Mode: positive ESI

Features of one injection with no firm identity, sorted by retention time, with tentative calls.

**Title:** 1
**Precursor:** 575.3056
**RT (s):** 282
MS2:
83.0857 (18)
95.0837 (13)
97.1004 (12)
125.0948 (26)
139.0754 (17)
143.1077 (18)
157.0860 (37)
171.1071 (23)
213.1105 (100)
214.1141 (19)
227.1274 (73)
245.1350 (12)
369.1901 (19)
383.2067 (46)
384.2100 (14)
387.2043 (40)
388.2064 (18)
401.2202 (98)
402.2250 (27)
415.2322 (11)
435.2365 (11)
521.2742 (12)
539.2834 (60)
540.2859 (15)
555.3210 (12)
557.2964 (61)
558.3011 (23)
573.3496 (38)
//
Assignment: Ion formula probably C28H47O12+.
Peak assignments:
- 557.2964 C28H45O11+ (H2O lost)
- 539.2834 C28H43O10+ (2 H2O lost)
- 521.2742 C28H41O9+ (3 H2O lost)
- 415.2322 C21H35O8+
- 383.2067 C20H31O7+
- 369.1901 C19H29O7+
- 227.1274 C12H19O4+
- 213.1105 C11H17O4+
- 157.0860 C8H13O3+
- 139.0754 C8H11O2+
- 125.0948 C8H13O+
- 97.1004 C7H13+
- 83.0857 C6H11+

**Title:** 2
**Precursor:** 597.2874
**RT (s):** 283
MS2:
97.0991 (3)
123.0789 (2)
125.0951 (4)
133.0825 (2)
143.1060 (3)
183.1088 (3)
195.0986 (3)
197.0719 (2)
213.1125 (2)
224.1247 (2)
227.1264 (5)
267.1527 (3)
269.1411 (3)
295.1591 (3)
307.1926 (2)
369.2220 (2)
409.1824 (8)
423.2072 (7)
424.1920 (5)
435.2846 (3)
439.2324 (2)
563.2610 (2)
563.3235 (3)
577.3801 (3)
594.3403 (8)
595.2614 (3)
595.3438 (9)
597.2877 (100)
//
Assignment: Ion formula probably C28H46NaO12+. A better scan would help confirm this.

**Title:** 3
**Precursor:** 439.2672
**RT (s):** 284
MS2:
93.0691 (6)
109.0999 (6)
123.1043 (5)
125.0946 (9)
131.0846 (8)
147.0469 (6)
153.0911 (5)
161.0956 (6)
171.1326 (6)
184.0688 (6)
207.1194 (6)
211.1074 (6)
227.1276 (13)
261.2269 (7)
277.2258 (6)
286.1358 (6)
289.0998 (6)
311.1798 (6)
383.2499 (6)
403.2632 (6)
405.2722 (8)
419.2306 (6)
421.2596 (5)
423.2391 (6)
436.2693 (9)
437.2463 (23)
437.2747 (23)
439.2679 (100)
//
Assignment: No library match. Formula: undetermined. Low-mass fragments fit 153.0911 C9H13O2+, 131.0846 C10H11+, 93.0691 C7H9+.

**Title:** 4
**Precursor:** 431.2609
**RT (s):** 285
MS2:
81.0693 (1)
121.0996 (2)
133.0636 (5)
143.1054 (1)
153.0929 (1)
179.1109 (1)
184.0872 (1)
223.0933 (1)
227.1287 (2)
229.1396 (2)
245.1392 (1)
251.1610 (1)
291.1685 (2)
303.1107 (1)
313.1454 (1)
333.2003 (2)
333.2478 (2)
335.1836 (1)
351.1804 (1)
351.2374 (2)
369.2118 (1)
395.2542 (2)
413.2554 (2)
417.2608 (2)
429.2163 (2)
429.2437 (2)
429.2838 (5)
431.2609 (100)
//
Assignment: Ion formula probably C20H40NaO8+. Another ion of the same compound would help confirm this.

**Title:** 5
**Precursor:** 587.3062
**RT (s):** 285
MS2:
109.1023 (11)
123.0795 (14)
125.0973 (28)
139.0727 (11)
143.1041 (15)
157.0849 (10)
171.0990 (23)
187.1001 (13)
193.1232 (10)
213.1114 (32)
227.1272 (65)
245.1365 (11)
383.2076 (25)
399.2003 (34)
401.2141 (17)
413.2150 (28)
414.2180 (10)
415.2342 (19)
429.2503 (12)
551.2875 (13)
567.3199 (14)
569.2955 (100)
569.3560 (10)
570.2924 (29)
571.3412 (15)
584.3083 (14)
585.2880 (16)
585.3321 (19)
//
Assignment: Ion formula probably C29H47O12+.
Peak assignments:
- 569.2955 C29H45O11+ (H2O lost)
- 413.2150 C21H33O8+
- 401.2141 C20H33O8+
- 399.2003 C20H31O8+
- 245.1365 C12H21O5+
- 227.1272 C12H19O4+
- 213.1114 C11H17O4+
- 157.0849 C8H13O3+
- 123.0795 C8H11O+

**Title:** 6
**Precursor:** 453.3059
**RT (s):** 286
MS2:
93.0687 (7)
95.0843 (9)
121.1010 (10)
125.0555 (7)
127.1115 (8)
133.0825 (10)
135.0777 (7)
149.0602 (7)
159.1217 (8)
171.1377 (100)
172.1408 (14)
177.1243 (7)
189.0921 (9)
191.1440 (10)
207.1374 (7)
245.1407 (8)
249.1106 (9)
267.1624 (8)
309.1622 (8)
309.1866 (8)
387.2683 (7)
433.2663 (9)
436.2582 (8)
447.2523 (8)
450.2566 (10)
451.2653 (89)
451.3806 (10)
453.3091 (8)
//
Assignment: Ion formula probably C22H45O9+. Another ion of the same compound would help confirm this.

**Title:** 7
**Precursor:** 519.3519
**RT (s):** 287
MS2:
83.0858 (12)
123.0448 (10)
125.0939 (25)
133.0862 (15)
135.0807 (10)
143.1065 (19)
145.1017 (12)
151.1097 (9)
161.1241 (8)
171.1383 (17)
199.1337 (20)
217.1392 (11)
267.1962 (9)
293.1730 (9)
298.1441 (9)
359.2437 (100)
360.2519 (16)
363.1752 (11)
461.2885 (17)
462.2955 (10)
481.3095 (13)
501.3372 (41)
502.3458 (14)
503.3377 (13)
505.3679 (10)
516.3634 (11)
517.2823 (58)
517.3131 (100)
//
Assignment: Ion formula probably C27H51O9+. A better scan would help confirm this.

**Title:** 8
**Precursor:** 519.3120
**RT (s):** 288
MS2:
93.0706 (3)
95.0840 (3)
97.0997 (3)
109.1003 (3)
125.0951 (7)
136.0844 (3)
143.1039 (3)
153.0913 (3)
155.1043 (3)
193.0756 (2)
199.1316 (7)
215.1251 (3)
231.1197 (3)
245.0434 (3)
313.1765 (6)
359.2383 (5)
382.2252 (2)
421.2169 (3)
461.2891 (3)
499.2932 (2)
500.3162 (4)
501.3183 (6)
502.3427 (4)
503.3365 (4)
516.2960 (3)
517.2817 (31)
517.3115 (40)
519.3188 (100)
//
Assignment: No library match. Formula: undetermined. Low-mass fragments fit 153.0913 C9H13O2+, 109.1003 C8H13+.

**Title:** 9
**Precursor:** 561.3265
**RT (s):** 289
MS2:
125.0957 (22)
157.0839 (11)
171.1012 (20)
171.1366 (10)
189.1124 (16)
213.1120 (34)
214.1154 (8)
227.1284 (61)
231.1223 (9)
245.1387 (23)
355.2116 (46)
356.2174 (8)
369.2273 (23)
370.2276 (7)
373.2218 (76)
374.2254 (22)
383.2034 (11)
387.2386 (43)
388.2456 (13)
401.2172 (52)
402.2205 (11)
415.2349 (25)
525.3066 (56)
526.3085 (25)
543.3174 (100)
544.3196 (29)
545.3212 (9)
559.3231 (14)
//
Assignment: The ion is C28H49O11+. Class: Glycerolipids.
Peak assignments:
- 525.3066 C28H45O9+ (2 H2O lost)
- 401.2172 C20H33O8+
- 373.2218 C19H33O7+
- 369.2273 C20H33O6+
- 355.2116 C19H31O6+
- 245.1387 C12H21O5+
- 231.1223 C11H19O5+
- 213.1120 C11H17O4+
- 189.1124 C9H17O4+
- 171.1366 C10H19O2+
- 171.1012 C9H15O3+
- 125.0957 C8H13O+

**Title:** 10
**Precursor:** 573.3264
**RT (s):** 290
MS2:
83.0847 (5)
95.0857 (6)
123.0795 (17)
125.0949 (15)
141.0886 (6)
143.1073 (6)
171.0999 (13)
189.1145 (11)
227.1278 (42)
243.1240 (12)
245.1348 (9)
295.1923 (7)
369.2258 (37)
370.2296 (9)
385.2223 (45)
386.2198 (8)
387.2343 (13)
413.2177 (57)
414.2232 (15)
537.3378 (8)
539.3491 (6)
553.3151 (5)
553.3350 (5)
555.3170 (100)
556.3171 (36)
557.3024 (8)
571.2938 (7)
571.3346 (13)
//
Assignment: Ion formula probably C29H49O11+. Another ion of the same compound would help confirm this.
Peak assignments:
- 555.3170 C29H47O10+ (H2O lost)
- 413.2177 C21H33O8+
- 385.2223 C20H33O7+
- 369.2258 C20H33O6+
- 227.1278 C12H19O4+
- 125.0949 C8H13O+
- 123.0795 C8H11O+
- 95.0857 C7H11+
- 83.0847 C6H11+

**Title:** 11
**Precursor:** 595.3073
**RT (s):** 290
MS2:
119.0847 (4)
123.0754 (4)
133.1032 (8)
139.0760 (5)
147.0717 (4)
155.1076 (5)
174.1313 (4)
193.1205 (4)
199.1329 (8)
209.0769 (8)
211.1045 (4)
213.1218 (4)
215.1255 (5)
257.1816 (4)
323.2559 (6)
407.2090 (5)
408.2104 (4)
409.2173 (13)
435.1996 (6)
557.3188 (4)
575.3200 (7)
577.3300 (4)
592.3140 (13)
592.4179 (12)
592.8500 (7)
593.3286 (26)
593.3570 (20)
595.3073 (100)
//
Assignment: Ion formula probably C29H48NaO11+. Another ion of the same compound would help confirm this.

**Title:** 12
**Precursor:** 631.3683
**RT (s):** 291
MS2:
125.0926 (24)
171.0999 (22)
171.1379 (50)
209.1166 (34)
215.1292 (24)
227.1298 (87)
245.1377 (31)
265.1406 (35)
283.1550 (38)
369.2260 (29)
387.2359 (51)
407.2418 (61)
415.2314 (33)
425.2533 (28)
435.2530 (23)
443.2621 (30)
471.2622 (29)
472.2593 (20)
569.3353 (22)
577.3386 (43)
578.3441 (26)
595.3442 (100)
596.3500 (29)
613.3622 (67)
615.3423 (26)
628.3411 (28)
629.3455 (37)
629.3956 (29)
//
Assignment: Ion formula probably C32H55O12+. A better scan would help confirm this.

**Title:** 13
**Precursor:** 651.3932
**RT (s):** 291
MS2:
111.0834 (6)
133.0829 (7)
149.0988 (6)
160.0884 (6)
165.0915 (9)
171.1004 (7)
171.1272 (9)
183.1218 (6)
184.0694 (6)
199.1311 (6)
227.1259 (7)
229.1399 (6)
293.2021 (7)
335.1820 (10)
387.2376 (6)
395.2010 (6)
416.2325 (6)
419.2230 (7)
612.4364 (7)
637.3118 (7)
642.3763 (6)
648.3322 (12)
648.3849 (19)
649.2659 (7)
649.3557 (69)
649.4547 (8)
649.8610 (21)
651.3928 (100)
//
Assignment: Ion formula probably C36H59O8S+. A better scan would help confirm this.

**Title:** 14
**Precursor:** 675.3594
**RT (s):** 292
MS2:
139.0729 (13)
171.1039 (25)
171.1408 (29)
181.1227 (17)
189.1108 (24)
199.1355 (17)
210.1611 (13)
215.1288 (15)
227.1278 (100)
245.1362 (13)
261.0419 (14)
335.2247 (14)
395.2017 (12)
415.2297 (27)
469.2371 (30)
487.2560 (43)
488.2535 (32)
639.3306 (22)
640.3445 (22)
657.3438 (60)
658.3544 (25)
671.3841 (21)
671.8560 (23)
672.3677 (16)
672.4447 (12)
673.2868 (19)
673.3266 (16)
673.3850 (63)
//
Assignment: Ion formula probably C33H55O14+. A better scan would help confirm this.

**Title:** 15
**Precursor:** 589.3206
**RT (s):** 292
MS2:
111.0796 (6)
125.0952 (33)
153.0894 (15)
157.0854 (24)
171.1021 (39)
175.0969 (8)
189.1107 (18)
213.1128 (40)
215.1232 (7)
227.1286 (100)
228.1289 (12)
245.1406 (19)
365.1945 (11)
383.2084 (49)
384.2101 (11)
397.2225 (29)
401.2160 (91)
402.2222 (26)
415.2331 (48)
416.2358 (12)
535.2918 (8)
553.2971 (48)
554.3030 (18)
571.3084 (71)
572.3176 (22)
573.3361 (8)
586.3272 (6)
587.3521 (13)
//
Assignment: The ion is C29H49O12+.
Peak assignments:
- 572.3176 C29H48O11+•
- 571.3084 C29H47O11+ (H2O lost)
- 553.2971 C29H45O10+ (2 H2O lost)
- 415.2331 C21H35O8+
- 401.2160 C20H33O8+
- 397.2225 C21H33O7+
- 365.1945 C20H29O6+
- 189.1107 C9H17O4+
- 175.0969 C8H15O4+
- 157.0854 C8H13O3+
- 125.0952 C8H13O+
- 111.0796 C7H11O+
